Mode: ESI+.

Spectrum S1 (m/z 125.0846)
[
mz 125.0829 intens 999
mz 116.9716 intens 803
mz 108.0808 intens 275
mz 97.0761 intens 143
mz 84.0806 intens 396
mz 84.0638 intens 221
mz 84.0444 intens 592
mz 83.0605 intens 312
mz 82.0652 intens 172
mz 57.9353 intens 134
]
Low-mass fragments fit 108.0808 C7H10N+, 84.0806 C5H10N+, 84.0444 C4H6NO+, 82.0652 C5H8N+. Retention 16.9 min.

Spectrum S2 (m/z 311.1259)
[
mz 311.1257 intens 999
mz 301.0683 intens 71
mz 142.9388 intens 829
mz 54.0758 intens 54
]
Best ion formula, uncertain: C14H28ClOS2+. Retention 17.8 min.
Peak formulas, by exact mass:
- 142.9388 C2H4ClOS2+
- 311.1257 C14H28ClOS2+ precursor

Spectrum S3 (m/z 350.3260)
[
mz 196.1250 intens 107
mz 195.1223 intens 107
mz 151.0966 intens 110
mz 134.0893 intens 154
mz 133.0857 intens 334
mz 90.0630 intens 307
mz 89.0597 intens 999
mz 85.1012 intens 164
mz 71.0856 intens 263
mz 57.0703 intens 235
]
C19H44NO4+; most likely C19H40O4 as [M+NH4]+. No structure assigned. Class: Organooxygen compounds. Retention 15.2 min.
Structure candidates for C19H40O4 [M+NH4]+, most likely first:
- 2-[2-(2-tridecoxyethoxy)ethoxy]ethanol, CCCCCCCCCCCCCOCCOCCOCCO 45%
- not listed 55%
Peak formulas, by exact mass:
- 57.0703 C4H9+
- 71.0856 C5H11+
- 85.1012 C6H13+
- 151.0966 C6H15O4+

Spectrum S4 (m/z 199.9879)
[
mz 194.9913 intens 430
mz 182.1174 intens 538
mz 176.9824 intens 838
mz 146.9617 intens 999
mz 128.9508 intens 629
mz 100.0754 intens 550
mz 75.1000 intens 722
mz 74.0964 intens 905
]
Reads as inorganic or metal-containing ion. Retention 19.0 min.

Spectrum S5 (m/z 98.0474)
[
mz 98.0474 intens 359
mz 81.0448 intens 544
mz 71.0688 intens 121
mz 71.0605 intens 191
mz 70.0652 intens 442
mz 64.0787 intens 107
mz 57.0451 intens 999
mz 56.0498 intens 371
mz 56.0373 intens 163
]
Mass differences fit C2H2O to 56.0373. Low-mass fragments fit 81.0448 C4H5N2+, 57.0451 C2H5N2+, 56.0498 C3H6N+. Retention 16.6 min.

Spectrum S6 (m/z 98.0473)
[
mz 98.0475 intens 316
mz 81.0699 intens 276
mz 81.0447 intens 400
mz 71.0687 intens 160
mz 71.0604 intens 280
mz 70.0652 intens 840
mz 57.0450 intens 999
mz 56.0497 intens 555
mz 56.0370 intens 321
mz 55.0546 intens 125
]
Mass differences fit C2H2O to 56.0370. Low-mass fragments fit 81.0447 C4H5N2+, 57.0450 C2H5N2+, 56.0497 C3H6N+. Retention 15.3 min.

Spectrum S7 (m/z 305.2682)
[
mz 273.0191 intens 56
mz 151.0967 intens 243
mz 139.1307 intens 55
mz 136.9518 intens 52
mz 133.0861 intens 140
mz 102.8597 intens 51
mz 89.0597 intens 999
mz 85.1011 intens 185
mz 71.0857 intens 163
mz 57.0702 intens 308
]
[M+H]+ of C17H36O4; probably 2-[2-(2-undecoxyethoxy)ethoxy]ethanol, CCCCCCCCCCCOCCOCCOCCO or a near isomer. Class: Organooxygen compounds. Retention 15.2 min.
Structure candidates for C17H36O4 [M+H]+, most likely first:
- 2-[2-(2-undecoxyethoxy)ethoxy]ethanol, CCCCCCCCCCCOCCOCCOCCO 70%
- 2-[2-[2-(2-methyldecoxy)ethoxy]ethoxy]ethanol, CCCCCCCCC(C)COCCOCCOCCO 4%
- not listed 26%
Peak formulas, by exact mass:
- 57.0702 C4H9+
- 71.0857 C5H11+
- 85.1011 C6H13+
- 151.0967 C6H15O4+

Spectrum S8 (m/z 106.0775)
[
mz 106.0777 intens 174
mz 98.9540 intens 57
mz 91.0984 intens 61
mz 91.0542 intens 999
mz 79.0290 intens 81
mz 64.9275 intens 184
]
Low-mass fragments fit 91.0542 C7H7+. Retention 15.3 min.

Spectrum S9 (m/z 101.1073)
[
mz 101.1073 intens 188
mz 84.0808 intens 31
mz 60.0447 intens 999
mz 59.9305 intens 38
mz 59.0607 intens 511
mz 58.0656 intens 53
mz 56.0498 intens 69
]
C5H13N2+; most likely C5H12N2 as [M+H]+. No structure assigned. Much of the strong signal is not assigned to this ion. Retention 15.9 min.

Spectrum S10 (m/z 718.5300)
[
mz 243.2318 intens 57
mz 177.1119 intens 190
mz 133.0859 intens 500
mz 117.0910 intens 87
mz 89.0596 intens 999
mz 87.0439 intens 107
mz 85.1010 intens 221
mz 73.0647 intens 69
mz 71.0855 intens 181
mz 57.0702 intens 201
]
[M+NH4]+ of C35H72O13; a weak lead is CCCCCCCCCCCOCCOCCOCCOCCOCCOCCOCCOCCOCCOCCOCCOCCO or something close to it. Class: Organooxygen compounds. Retention 15.2 min.
Structure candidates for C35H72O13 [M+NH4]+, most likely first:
- CCCCCCCCCCCOCCOCCOCCOCCOCCOCCOCCOCCOCCOCCOCCOCCO 30%
- not listed 70%
Peak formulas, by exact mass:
- 57.0702 C4H9+
- 71.0855 C5H11+
- 73.0647 C4H9O+
- 85.1010 C6H13+
- 87.0439 C4H7O2+
- 89.0596 C4H9O2+
- 117.0910 C6H13O2+
- 133.0859 C6H13O3+
- 177.1119 C8H17O4+
- 243.2318 C15H31O2+

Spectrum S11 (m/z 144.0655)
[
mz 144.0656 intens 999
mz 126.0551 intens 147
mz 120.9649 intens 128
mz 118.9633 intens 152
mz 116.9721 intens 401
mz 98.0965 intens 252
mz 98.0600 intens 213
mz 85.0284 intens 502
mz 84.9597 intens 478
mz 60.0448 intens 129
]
Composition C6H10NO3+; not identified further. Retention 19.2 min.

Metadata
Organism: Homo sapiens
Method: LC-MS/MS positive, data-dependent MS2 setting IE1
Material: saliva
Dataset: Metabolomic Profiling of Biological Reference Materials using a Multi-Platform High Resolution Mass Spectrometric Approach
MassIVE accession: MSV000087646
